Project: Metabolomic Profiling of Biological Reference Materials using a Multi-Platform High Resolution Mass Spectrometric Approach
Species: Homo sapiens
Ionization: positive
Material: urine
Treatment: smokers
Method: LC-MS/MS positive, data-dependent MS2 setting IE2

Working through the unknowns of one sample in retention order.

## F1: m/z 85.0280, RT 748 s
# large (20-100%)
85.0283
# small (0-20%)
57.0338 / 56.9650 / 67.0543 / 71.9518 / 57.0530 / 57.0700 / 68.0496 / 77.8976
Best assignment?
C4H5O2+; most likely C4H4O2 as [M+H]+. No structure assigned.

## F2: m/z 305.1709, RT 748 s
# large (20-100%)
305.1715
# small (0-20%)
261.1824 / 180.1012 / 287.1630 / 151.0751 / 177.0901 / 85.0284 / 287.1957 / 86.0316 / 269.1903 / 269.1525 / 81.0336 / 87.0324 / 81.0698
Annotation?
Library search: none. No formula scored well. Precursor loses CO2 to 261.1824. By mass alone: 85.0284 C4H5O2+, 81.0698 C6H9+, 81.0336 C5H5O+.

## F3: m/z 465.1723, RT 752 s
# large (20-100%)
289.1404 [C15H22NaO4+] / 271.2050 / 289.2148
# small (0-20%)
189.1270 [C13H17O+] / 289.1065 [C16H17O5+] / 161.0966 [C11H13O+] / 289.1743 / 253.1932 / 175.1112 / 159.0280 / 141.0175
Best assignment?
C21H30NaO10+; most likely C21H30O10 as [M+Na]+. No structure assigned. Confidence 0.89.

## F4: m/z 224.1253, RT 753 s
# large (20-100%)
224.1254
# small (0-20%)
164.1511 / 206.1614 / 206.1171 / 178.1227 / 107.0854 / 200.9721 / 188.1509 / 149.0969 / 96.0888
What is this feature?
Ion formula C10H19NNaO3+; adduct and structure open. Another ion of the same compound would help confirm this.

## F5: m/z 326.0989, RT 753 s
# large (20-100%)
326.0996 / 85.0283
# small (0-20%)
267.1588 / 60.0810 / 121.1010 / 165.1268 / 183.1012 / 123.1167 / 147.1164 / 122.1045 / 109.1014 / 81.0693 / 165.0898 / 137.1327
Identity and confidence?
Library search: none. No formula scored well. By mass alone: 147.1164 C11H15+, 123.1167 C9H15+, 121.1010 C9H13+, 109.1014 C8H13+, 85.0283 C4H5O2+, 81.0693 C6H9+, 60.0810 C3H10N+. Possible markers: 85.0283 (the acylcarnitine marker).

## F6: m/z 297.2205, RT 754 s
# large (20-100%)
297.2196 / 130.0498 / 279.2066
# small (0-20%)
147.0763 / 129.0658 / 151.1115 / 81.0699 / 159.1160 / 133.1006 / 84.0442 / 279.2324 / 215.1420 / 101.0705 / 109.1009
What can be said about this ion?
Ion formula probably C21H29O+.

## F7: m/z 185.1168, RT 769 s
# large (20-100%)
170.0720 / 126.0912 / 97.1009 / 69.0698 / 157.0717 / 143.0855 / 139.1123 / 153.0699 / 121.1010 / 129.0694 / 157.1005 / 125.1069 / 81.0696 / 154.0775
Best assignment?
C10H17O3+; most likely C10H16O3 as [M+H]+. No structure assigned.

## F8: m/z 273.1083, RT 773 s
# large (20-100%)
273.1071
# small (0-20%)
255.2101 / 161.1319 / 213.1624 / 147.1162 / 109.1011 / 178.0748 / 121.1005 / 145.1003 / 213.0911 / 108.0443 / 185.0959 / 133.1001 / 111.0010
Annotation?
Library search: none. No formula scored well. By mass alone: 161.1319 C12H17+, 147.1162 C11H15+, 121.1005 C9H13+, 109.1011 C8H13+, 108.0443 C6H6NO+.
